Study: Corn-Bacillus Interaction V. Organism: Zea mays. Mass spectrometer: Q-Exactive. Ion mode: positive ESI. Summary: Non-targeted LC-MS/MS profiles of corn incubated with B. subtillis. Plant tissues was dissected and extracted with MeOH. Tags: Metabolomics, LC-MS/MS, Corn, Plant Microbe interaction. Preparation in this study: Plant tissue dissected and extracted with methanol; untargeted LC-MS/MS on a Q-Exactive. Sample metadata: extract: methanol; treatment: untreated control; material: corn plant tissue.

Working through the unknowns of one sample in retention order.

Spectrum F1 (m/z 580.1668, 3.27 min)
233.0831 : 31 / 208.0711 : 80 / 207.0654 : 999 "C11H11O4+" / 194.0447 : 451 "C9H8NO4+" / 176.0457 : 31 / 175.0391 : 484 "C10H7O3+" / 166.0522 : 32 / 147.0440 : 161 "C9H7O2+" / 140.0682 : 177 / 127.0403 : 34 / 119.0504 : 104 / 109.0293 : 36 / 91.0551 : 35 / 85.0293 : 32
-> Ion formula probably C26H30NO14+. Estimated probability 0.51.

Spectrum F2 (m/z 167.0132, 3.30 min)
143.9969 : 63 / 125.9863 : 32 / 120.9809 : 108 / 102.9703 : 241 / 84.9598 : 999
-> Reads as inorganic or metal-containing ion. Estimated probability 0.80.

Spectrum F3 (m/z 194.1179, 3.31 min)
194.1176 : 999 "C11H16NO2+ precursor" / 178.0499 : 204 / 177.0548 : 28 / 166.0499 : 71 / 161.0600 : 50 / 150.0550 : 145 "C8H8NO2+" / 136.0474 : 53 / 135.0441 : 510 "C8H7O2+" / 133.0647 : 32 "C9H9O+" / 131.9742 : 84 / 113.9637 : 166 / 110.0602 : 23 "C6H8NO+" / 107.0492 : 41 "C7H7O+" / 105.0699 : 28 "C8H9+"
-> Ion C11H16NO2+, likely [M+H]+ of C11H15NO2; structure open. Estimated probability 0.73.

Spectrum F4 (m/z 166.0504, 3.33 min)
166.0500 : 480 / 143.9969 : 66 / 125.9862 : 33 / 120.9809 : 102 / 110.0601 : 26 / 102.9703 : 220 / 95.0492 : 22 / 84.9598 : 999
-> Likely calcium adduct ion: CaC2H12N3O3+. Estimated probability 0.59.

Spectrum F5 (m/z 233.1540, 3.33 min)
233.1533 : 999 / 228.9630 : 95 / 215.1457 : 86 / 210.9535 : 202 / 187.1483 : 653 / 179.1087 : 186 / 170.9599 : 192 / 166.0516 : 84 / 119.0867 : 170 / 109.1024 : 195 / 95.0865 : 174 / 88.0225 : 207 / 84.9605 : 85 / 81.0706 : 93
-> The ion is C15H21O2+.

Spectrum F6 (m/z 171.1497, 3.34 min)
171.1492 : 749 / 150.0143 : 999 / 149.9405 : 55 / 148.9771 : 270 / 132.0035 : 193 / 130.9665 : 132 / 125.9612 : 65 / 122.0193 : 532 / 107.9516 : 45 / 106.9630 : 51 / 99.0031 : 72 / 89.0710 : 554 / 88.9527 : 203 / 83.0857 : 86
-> Ion formula probably C9H19N2O+. The call may need more than this one scan. Much of the strong signal is not assigned to this ion.

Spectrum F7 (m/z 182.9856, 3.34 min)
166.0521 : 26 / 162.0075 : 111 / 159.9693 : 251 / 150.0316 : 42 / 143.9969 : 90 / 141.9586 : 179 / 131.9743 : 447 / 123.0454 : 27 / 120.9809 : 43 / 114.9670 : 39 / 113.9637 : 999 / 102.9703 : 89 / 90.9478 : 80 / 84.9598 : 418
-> Reads as inorganic or metal-containing ion. Estimated probability 0.80.

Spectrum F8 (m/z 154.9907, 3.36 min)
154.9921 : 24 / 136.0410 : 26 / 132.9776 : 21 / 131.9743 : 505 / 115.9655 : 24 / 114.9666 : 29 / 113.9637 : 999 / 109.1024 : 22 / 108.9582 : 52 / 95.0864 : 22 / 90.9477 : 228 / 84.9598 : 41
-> Reads as inorganic or metal-containing ion. Estimated probability 0.80.

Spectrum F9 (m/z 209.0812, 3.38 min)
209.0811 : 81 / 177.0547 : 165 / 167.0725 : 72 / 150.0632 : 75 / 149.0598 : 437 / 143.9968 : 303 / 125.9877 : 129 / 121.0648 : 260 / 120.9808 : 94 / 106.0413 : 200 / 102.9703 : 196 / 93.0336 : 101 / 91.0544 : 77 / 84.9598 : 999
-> The ion is C11H13O4+. Much of the strong signal is not assigned to this ion.

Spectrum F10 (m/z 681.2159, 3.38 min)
610.3563 : 220 / 609.3458 : 776 / 520.3264 : 295 / 519.3127 : 901 / 457.1456 : 550 "C22H26NaO9+" / 456.1401 : 999 / 447.2930 : 806 / 303.0887 : 275 / 271.0599 : 576 "C15H11O5+" / 248.0698 : 225 / 231.0621 : 401 "C11H12NaO4+" / 230.0555 : 865 "C11H11NaO4+•" / 205.0475 : 376 "C9H10NaO4+" / 177.0548 : 409 "C10H9O3+"
-> Ion C33H38NaO14+, likely [M+Na]+ of C33H38O14; structure open. A better scan would help confirm this. Estimated probability 0.90.

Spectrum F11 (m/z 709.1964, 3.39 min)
709.1960 : 586 "C30H38NaO18+ precursor" / 405.1157 : 48 "C18H22NaO9+" / 404.1027 : 301 / 403.1000 : 999 "C18H20NaO9+" / 331.0858 : 71 "C10H19O12+" / 329.0847 : 261 "C12H18NaO9+" / 217.0494 : 92 "C12H9O4+" / 207.0685 : 158 / 193.0877 : 67 / 181.0522 : 34 / 177.0570 : 199 / 175.0403 : 36 / 147.0455 : 59 / 140.0697 : 127
-> Ion formula probably C30H38NaO18+. Estimated probability 0.61.

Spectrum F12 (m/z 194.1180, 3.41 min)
194.1176 : 999 "C11H16NO2+ precursor" / 178.0498 : 223 / 177.0548 : 32 / 166.0500 : 55 / 161.0601 : 30 / 150.0550 : 177 "C8H8NO2+" / 140.0708 : 22 "C7H10NO2+" / 136.0475 : 47 / 135.0441 : 532 "C8H7O2+" / 131.9743 : 88 / 113.9637 : 165 / 110.0601 : 26 "C6H8NO+" / 107.0490 : 42 "C7H7O+" / 95.0492 : 21
-> Ion C11H16NO2+, likely [M+H]+ of C11H15NO2; structure open. Estimated probability 0.73.

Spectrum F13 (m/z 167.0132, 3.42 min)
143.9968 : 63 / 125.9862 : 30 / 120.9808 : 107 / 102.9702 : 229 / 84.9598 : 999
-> Reads as inorganic or metal-containing ion. Estimated probability 0.80.

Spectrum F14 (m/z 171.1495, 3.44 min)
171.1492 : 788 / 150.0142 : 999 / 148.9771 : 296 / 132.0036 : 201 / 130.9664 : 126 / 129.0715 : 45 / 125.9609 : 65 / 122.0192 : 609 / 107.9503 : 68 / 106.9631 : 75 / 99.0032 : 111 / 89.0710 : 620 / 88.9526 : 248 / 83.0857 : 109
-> Ion formula probably C9H19N2O+. The call may need more than this one scan. Much of the strong signal is not assigned to this ion.

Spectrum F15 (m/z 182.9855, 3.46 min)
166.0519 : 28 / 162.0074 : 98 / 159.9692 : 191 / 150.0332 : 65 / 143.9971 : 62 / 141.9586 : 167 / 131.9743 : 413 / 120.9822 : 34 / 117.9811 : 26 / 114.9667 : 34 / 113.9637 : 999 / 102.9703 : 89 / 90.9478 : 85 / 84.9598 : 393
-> Reads as inorganic or metal-containing ion. Estimated probability 0.80.

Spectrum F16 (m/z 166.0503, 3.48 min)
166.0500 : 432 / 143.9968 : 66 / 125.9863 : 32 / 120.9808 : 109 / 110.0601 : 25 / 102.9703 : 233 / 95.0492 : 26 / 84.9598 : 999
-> Likely calcium adduct ion: CaC2H12N3O3+. Estimated probability 0.59.

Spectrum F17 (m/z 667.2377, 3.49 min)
667.2359 : 999 "C33H40NaO13+ precursor" / 649.2354 : 31 / 512.4036 : 19 / 441.1599 : 31 / 440.1427 : 259 "C22H25NaO8+•" / 425.1273 : 36 / 257.0785 : 19 "C13H14NaO4+" / 178.1250 : 18 / 177.0546 : 158 "C10H9O3+" / 170.1232 : 20 / 147.0460 : 82 / 140.0696 : 19 / 128.1260 : 19
-> Ion C33H40NaO13+, likely [M+Na]+ of C33H40O13; structure open. A better scan would help confirm this. Estimated probability 0.79.
Ranked candidates for C33H40O13 [M+Na]+: COc1cc(C(O)C(CO)Oc2c(OC)cc(C3OCC4C(c5cc(OC)c(O)c(OC)c5)OCC34)cc2OC)cc(OC)c1O (0.09); COc1cc(C2OCC3C(c4cc(OC)c(OC(CO)C(O)c5ccc(OC)c(O)c5OC)c(OC)c4)OCC23)cc(OC)c1O (0.03); none of these (0.88)

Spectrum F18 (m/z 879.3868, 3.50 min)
616.2440 : 32 / 615.2332 : 182 / 587.2465 : 34 / 440.1972 : 98 "C27H26N3O3+" / 439.1863 : 271 "C24H27N2O6+" / 422.1674 : 74 / 411.2006 : 94 "C21H31O8+" / 324.1005 : 73 / 323.0909 : 426 "C19H15O5+" / 291.0683 : 68 / 201.0574 : 33 / 178.0605 : 78 / 177.0547 : 999 "C10H9O3+" / 145.0285 : 291 "C9H5O2+"
-> Ion formula probably C48H55N4O12+. A better scan would help confirm this. Estimated probability 0.72.

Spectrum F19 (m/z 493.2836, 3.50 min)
493.2807 : 999 "C28H37N4O4+ precursor" / 464.2618 : 41 / 450.2469 : 27 / 266.0917 : 35 / 265.0859 : 286 "C17H13O3+" / 251.0741 : 121 / 229.2059 : 100 / 214.1930 : 30 / 212.1799 : 34 / 177.0555 : 31 "C10H9O3+" / 155.1182 : 185 "C8H15N2O+" / 120.0577 : 42 "C8H8O+•" / 119.0504 : 123 / 98.0971 : 52 "C6H12N+"
-> Tentatively O=C1C2c3cc(ccc3OC2c2ccc(O)cc2)C2CC(O)=NCCCN1CCCCNCCCN2 or a related isomer (C28H36N4O4, [M+H]+). Estimated probability 0.51.
Ranked candidates for C28H36N4O4 [M+H]+: O=C1C2c3cc(ccc3OC2c2ccc(O)cc2)C2CC(O)=NCCCN1CCCCNCCCN2 (0.35); O=C1CC2NCCCNCCCCN(CCCN1)C(=O)C=Cc1ccc(O)c(c1)Oc1ccc2cc1 (0.12); O=C1CC2NCCCNCCCCN(CCCN1)C(=O)C1c3c(cccc32)OC1c1ccc(O)cc1 (0.11); O=C1CC2NCCCCNCCCN(CCCN1)C(=O)C1c3cc2ccc3OC1c1ccc(O)cc1 (0.06); none of these (0.36)

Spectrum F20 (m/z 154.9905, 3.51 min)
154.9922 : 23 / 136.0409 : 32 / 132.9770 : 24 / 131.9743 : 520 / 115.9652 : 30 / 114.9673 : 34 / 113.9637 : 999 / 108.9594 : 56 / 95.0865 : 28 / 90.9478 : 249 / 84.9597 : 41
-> Reads as inorganic or metal-containing ion. Estimated probability 0.80.

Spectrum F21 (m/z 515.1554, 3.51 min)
447.3491 : 49 / 303.0857 : 63 "C16H15O6+" / 233.1537 : 310 "C15H21O2+" / 231.1379 : 95 "C15H19O2+" / 187.1482 : 145 "C14H19+" / 178.0581 : 107 / 177.0547 : 999 "C10H9O3+" / 145.0285 : 201 "C9H5O2+" / 127.0405 : 92 / 119.0859 : 53 "C9H11+" / 109.0286 : 71 "C6H5O2+" / 105.0184 : 59 "C3H5O4+" / 97.0283 : 48 "C5H5O2+" / 85.0287 : 88 "C4H5O2+"
-> Ion C26H27O11+, likely [M+H]+ of C26H26O11; structure open. Estimated probability 0.75.

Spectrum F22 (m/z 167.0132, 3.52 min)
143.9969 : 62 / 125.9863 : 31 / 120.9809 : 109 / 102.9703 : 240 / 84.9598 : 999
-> Reads as inorganic or metal-containing ion. Estimated probability 0.80.

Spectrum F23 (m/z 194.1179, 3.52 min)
194.1176 : 999 "C11H16NO2+ precursor" / 178.0498 : 220 / 177.0550 : 22 / 166.0500 : 53 / 161.0599 : 26 / 150.0550 : 151 "C8H8NO2+" / 149.9612 : 22 / 136.0475 : 58 / 135.0441 : 539 "C8H7O2+" / 133.0651 : 20 / 131.9743 : 75 / 113.9637 : 134 / 110.0600 : 22 "C6H8NO+" / 107.0492 : 41 "C7H7O+"
-> Ion C11H16NO2+, likely [M+H]+ of C11H15NO2; structure open. Estimated probability 0.73.

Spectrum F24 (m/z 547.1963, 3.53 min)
384.1510 : 93 / 383.1490 : 378 "C22H23O6+" / 368.1319 : 71 / 351.1277 : 56 / 323.1324 : 48 / 319.1013 : 50 "C13H19O9+" / 291.1050 : 57 / 231.1018 : 74 "C14H15O3+" / 167.0703 : 117 "C9H11O3+" / 148.0476 : 111 / 147.0441 : 999 "C9H7O2+" / 119.0493 : 145 "C8H7O+" / 107.0503 : 60 / 91.0551 : 60 "C7H7+"
-> Ion C31H31O9+, likely [M+H]+ of C31H30O9; structure open. Estimated probability 0.74.

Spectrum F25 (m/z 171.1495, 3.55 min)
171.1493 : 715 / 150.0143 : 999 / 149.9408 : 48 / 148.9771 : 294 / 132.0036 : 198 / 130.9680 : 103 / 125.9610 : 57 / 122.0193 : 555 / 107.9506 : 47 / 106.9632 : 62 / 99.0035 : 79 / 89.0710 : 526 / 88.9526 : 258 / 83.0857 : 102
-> Ion formula probably C9H19N2O+. The call may need more than this one scan. Much of the strong signal is not assigned to this ion.

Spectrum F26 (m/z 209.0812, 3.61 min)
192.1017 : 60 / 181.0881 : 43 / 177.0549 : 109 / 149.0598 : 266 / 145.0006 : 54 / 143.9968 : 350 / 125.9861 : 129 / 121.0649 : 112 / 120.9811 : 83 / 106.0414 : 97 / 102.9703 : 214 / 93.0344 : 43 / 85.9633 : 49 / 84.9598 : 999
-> The ion is C11H13O4+. A better scan would help confirm this. Much of the strong signal is not assigned to this ion.

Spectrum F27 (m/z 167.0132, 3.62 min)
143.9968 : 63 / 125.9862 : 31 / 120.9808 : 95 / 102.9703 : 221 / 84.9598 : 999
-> Reads as inorganic or metal-containing ion. Estimated probability 0.80.

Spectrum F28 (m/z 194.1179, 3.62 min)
194.1177 : 999 "C11H16NO2+ precursor" / 178.0499 : 239 / 177.0545 : 19 / 166.0500 : 47 / 161.0596 : 22 / 150.0551 : 173 "C8H8NO2+" / 136.0476 : 55 / 135.0441 : 543 "C8H7O2+" / 133.0646 : 24 "C9H9O+" / 131.9743 : 79 / 113.9638 : 151 / 110.0598 : 21 / 107.0493 : 42 "C7H7O+" / 105.0697 : 17
-> Ion C11H16NO2+, likely [M+H]+ of C11H15NO2; structure open. Estimated probability 0.74.

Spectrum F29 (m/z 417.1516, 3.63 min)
387.1498 : 64 / 349.1526 : 272 / 331.1465 : 64 / 330.1137 : 68 / 237.0300 : 74 / 233.0830 : 60 / 219.0194 : 61 / 191.0705 : 276 "C11H11O3+" / 181.0495 : 614 "C9H9O4+" / 173.0598 : 256 "C11H9O2+" / 168.0754 : 67 / 167.0703 : 999 "C9H11O3+" / 127.0404 : 67 / 90.9774 : 197
-> Ion formula probably C17H30KO9+. This ion alone may not settle the call. Estimated probability 0.70.
